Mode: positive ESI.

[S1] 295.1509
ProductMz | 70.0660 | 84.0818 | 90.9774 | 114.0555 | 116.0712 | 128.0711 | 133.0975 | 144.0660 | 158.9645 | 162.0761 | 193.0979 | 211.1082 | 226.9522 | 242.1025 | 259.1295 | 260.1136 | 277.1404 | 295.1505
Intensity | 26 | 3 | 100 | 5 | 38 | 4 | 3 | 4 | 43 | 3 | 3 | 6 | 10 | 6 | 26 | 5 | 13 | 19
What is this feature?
Tentative composition C11H23N2O7+. This spectrum alone may not be enough to confirm it. Much of the strong signal is not assigned to this ion. tR 0.6 min.

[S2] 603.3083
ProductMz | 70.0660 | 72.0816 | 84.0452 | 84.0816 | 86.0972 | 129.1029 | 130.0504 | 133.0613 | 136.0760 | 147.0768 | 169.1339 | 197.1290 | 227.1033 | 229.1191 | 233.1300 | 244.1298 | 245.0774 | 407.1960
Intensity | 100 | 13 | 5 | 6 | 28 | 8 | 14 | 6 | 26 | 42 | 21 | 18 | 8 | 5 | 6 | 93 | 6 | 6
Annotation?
Fragments with one fitting formula: 169.1339 C9H17N2O+, 147.0768 C5H11N2O3+, 136.0760 C8H10NO+, 130.0504 C5H8NO3+, 129.1029 C6H13N2O+, 86.0972 C5H12N+, 84.0816 C5H10N+, 84.0452 C4H6NO+. Commonly read as 136.0760 (tyrosine immonium), 86.0972 (leucine or isoleucine immonium), though other structures fit. tR 2.2 min.

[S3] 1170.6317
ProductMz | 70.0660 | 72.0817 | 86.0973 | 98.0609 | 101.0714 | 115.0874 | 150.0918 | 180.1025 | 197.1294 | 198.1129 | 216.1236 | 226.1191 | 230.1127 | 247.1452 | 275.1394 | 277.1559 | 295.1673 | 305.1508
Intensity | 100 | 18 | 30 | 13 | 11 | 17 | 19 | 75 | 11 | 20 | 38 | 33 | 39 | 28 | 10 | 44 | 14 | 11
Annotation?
Fragments with one fitting formula: 150.0918 C9H12NO+, 115.0874 C5H11N2O+, 101.0714 C4H9N2O+, 98.0609 C5H8NO+. tR 5.3 min.

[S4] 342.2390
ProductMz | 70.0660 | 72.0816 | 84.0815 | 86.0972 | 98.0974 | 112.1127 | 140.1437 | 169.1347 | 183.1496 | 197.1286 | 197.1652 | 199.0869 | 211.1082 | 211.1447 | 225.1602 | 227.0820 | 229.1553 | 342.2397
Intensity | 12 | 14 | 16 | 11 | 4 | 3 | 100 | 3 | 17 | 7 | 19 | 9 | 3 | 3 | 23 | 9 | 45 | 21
assignment | C4H8N+ | C4H10N+ | C5H10N+ | C5H12N+ | C6H12N+ | - | C9H18N+ | - | C10H19N2O+ (loss of C7H13NO3) | C10H17N2O2+ (loss of C7H15NO2) | C11H21N2O+ (loss of C6H11NO3) | - | - | - | C12H21N2O2+ (loss of C5H11NO2) | - | C11H21N2O3+ (loss of C6H11NO) | C17H32N3O4+ (precursor)
Best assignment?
Ion C17H32N3O4+, likely [M+H]+ of C17H31N3O4; structure open. Class: Carboxylic acids and derivatives. tR 5.5 min.

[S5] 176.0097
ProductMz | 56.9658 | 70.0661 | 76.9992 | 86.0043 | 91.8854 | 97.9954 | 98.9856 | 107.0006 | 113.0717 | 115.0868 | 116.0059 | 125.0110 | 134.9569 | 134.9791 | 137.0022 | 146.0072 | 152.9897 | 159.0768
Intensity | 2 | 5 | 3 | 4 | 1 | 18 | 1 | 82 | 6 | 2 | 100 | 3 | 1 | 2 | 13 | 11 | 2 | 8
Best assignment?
No annotation. tR 6.8 min.

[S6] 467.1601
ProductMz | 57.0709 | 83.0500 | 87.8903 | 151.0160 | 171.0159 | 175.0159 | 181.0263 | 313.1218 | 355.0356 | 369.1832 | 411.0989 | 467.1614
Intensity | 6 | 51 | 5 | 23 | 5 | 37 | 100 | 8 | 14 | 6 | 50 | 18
assignment | C4H9+ | C5H7O+ | - | C4H8O4P+ | - | C6H8O4P+ | C5H10O5P+ | C15H22O5P+ (loss of C4H11O4P) | C11H17O9P2+ (loss of C8H16) | C19H30O5P+ (loss of H3PO4) | C15H25O9P2+ (loss of C4H8) | C19H33O9P2+ (precursor)
What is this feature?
Tentative composition C19H33O9P2+. tR 10.8 min.

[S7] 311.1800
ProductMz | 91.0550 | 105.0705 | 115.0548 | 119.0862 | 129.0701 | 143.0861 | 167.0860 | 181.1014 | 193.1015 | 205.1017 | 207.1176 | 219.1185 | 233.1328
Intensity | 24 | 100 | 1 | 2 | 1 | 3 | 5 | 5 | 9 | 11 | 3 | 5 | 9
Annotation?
Formula candidates: C24H23+ 0.89; C16H27N2O2S+ 0.11. If C24H23+: fragment formulas: 233.1328 C18H17+, 219.1185 C17H15+, 205.1017 C16H13+, 193.1015 C15H13+, 181.1014 C14H13+, 167.0860 C13H11+, 105.0705 C8H9+, 91.0550 C7H7+. tR 11.4 min.

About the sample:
Organism: Bifidobacterium longum
Mass spectrometer: Q Exactive
Strain: ATCC 15697
Extract: methanol-water 1:1
Method: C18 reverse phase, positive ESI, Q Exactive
Treatment: chemical mixture added
Time: 18 h
Study: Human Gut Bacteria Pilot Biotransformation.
